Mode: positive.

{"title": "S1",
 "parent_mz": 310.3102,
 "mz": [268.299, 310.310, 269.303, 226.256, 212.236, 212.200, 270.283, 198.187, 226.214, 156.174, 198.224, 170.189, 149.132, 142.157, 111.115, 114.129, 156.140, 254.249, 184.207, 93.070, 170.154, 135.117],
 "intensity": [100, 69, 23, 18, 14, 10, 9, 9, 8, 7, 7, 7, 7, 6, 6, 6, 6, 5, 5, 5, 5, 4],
 "ann": ["C18H38N+ loss of C2H2O", "C20H40NO+ (precursor)", "", "", "C14H30N+ loss of C6H10O", "C13H26NO+ loss of C7H14", "", "", "", "C10H22N+", "", "", "C11H17+", "", "", "C7H16N+", "", "C16H32NO+ loss of C4H8", "C12H26N+", "C7H9+", "C10H20NO+", "C10H15+"]}
Result: Best ion formula, uncertain: C20H40NO+. It comes off at 8.0 min.

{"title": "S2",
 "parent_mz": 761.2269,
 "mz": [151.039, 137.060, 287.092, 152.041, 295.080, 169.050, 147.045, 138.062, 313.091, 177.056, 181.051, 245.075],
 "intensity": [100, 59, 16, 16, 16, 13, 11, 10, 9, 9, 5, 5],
 "ann": ["C8H7O3+", "C8H9O2+", "C16H15O5+", "", "C14H15O7+", "C8H9O4+", "C9H7O2+", "", "C14H17O8+", "", "", ""]}
Result: Best ion formula, uncertain: C36H41O18+. It comes off at 2.9 min.

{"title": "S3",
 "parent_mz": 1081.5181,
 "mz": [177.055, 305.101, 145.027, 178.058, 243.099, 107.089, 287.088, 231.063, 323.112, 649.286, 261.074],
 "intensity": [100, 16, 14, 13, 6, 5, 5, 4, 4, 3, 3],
 "ann": ["C10H9O3+", "C16H17O6+", "C9H5O2+", "", "C15H15O3+", "", "", "", "C16H19O7+", "", ""]}
Result: Best ion formula, uncertain: C54H81O22+. Another ion of the same compound would help confirm this. It comes off at 4.0 min.

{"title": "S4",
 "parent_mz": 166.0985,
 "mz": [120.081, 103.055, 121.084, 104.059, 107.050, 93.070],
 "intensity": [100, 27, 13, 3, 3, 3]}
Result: Small ions: 120.081 C8H10N+. Commonly read as 120.081 (phenylalanine immonium), though other structures fit. Ranked ion formulas (unconfirmed): C8H12N3O+, score 0.17. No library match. It comes off at 0.5 min.

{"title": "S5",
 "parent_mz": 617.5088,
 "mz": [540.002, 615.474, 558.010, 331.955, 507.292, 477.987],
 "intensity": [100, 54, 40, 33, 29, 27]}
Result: Best ion formula, uncertain: C39H69O5+. This scan alone may not settle the call. Much of the strong signal is not assigned to this ion. It comes off at 9.0 min.

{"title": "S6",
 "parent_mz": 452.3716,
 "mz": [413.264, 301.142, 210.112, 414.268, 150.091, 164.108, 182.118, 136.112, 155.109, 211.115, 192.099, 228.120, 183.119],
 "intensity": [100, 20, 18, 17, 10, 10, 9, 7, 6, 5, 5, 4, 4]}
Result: Small ions: 164.108 C10H14NO+, 136.112 C9H14N+. No confident formula. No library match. It comes off at 8.4 min.

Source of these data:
Source: Capsicum annuum
MS platform: maXis
Material: dry fruit
Method: maXis QTOF, C18, positive mode
Project: 3D Nightshade MaXis
